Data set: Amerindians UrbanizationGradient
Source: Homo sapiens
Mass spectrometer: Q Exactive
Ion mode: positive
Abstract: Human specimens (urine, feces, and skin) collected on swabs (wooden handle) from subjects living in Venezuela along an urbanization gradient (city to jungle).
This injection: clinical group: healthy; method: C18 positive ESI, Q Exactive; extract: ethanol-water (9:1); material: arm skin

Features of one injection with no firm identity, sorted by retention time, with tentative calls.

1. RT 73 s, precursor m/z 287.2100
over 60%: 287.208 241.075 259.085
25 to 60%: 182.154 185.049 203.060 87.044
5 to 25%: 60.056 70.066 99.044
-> Best ion formula, uncertain: C13H27N4O3+. A better scan would help confirm this.

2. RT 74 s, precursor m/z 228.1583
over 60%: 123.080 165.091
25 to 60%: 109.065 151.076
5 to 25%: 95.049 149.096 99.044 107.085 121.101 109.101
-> Likely formula C12H18O3 ([M+NH4]+, ion C12H22NO3+).
Peaks:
- 165.091: C10H13O2+ (C2H9NO lost)
- 151.076: C9H11O2+ (C3H11NO lost)
- 109.101: C8H13+ (C4H9NO3 lost)
- 109.065: C7H9O+ (C5H13NO2 lost)
- 107.085: C8H11+ (C4H11NO3 lost)
- 99.044: C5H7O2+ (C7H15NO lost)
- 95.049: C6H7O+ (C6H15NO2 lost)

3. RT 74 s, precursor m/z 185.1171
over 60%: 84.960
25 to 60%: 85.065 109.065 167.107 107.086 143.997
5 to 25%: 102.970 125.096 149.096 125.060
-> Likely formula C10H16O3 ([M+H]+, ion C10H17O3+).
Peaks:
- 167.107: C10H15O2+ (H2O lost)
- 125.060: C7H9O2+ (C3H8O lost)
- 109.065: C7H9O+ (C3H8O2 lost)
- 107.086: C8H11+ (C2H6O3 lost)
- 85.065: C5H9O+ (C5H8O2 lost)

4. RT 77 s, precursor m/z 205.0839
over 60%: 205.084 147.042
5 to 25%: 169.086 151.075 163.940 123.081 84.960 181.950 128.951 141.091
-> Best ion formula, uncertain: C10H14NaO3+.
Peaks:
- 205.084: C10H14NaO3+ precursor
- 169.086: C9H13O3+ (CHNa lost)
- 151.075: C9H11O2+ (CH3NaO lost)
- 147.042: C7H8NaO2+ (C3H6O lost)
- 141.091: C8H13O2+ (C2HNaO lost)

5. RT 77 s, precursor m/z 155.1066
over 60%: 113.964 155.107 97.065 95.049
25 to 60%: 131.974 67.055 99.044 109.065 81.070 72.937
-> Likely formula C9H14O2 ([M+H]+, ion C9H15O2+).
Peaks:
- 155.107: C9H15O2+ precursor
- 109.065: C7H9O+ (C2H6O lost)
- 99.044: C5H7O2+ (C4H8 lost)
- 97.065: C6H9O+ (C3H6O lost)
- 95.049: C6H7O+ (C3H8O lost)
- 81.070: C6H9+ (C3H6O2 lost)
- 67.055: C5H7+ (C4H8O2 lost)

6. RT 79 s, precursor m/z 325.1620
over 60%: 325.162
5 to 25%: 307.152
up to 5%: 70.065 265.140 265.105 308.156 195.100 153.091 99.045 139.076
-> Candidate ion formulas, none certain: C12H25N2O8+ 0.10. Losses from the precursor: H2O to 307.152, C2H4O2 to 265.140. Fragments with one fitting formula: 99.045 C5H7O2+, 70.065 C4H8N+. Often a marker: 70.065 (proline immonium); isomers are possible.

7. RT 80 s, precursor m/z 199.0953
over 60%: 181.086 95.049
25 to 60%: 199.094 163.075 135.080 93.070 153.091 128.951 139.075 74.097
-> Likely formula C10H14O4 ([M+H]+, ion C10H15O4+).
Peaks:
- 199.094: C10H15O4+ precursor
- 181.086: C10H13O3+ (H2O lost)
- 163.075: C10H11O2+ (2 H2O lost)
- 153.091: C9H13O2+ (CH2O2 lost)
- 139.075: C8H11O2+ (C2H4O2 lost)
- 95.049: C6H7O+ (C4H8O3 lost)
- 93.070: C7H9+ (C3H6O4 lost)

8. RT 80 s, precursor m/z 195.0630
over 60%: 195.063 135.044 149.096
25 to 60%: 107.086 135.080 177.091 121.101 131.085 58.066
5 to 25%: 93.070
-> Best ion formula, uncertain: C8H12NaO4+. A better scan would help confirm this.

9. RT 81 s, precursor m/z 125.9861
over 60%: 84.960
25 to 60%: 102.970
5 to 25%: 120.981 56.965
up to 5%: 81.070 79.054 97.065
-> Likely calcium adduct ion: CaC3H4NO2+.

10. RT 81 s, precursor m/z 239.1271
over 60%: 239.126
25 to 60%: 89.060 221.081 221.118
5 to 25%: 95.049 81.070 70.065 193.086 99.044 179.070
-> Losses from the precursor: H2O to 221.118, C2H6O to 193.086. Fragments with one fitting formula: 89.060 C4H9O2+, 81.070 C6H9+, 70.065 C4H8N+. Often a marker: 89.060 (polyethylene glycol unit), 70.065 (proline immonium); isomers are possible.

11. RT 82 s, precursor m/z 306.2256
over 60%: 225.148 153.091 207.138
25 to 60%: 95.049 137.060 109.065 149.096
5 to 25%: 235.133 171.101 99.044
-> Best ion formula, uncertain: C15H32NO5+. A better scan would help confirm this.
Peaks:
- 225.148: C13H21O3+ (C2H11NO2 lost)
- 207.138: C13H19O2+ (C2H13NO3 lost)
- 153.091: C9H13O2+ (C6H19NO3 lost)
- 137.060: C8H9O2+ (C7H23NO3 lost)
- 109.065: C7H9O+ (C8H23NO4 lost)
- 99.044: C5H7O2+
- 95.049: C6H7O+

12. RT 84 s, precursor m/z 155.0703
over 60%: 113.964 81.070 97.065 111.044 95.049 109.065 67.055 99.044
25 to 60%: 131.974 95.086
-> Composition C8H11O3+; not identified further.
Peaks:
- 111.044: C6H7O2+ (C2H4O lost)
- 109.065: C7H9O+ (CH2O2 lost)
- 99.044: C5H7O2+ (C3H4O lost)
- 97.065: C6H9O+ (C2H2O2 lost)
- 95.049: C6H7O+ (C2H4O2 lost)
- 81.070: C6H9+ (C2H2O3 lost)
- 67.055: C5H7+ (C3H4O3 lost)

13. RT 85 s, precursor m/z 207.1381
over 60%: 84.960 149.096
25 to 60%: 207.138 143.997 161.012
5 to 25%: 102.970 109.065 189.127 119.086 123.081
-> Composition C13H19O2+; not identified further.
Peaks:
- 207.138: C13H19O2+ precursor
- 189.127: C13H17O+ (H2O lost)
- 119.086: C9H11+ (C4H8O2 lost)
- 109.065: C7H9O+ (C6H10O lost)

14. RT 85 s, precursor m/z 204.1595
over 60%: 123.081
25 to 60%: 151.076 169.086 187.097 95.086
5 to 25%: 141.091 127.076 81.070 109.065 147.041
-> Likely formula C10H18O3 ([M+NH4]+, ion C10H22NO3+).
Peaks:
- 141.091: C8H13O2+ (C2H9NO lost)
- 127.076: C7H11O2+ (C3H11NO lost)
- 109.065: C7H9O+ (C3H13NO2 lost)
- 95.086: C7H11+ (C3H11NO3 lost)
- 81.070: C6H9+ (C4H13NO3 lost)

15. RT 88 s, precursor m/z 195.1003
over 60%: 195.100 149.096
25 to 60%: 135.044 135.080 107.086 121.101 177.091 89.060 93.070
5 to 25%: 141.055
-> Losses from the precursor: H2O to 177.091. Fragments with one fitting formula: 107.086 C8H11+, 93.070 C7H9+, 89.060 C4H9O2+. Often a marker: 89.060 (polyethylene glycol unit); isomers are possible.
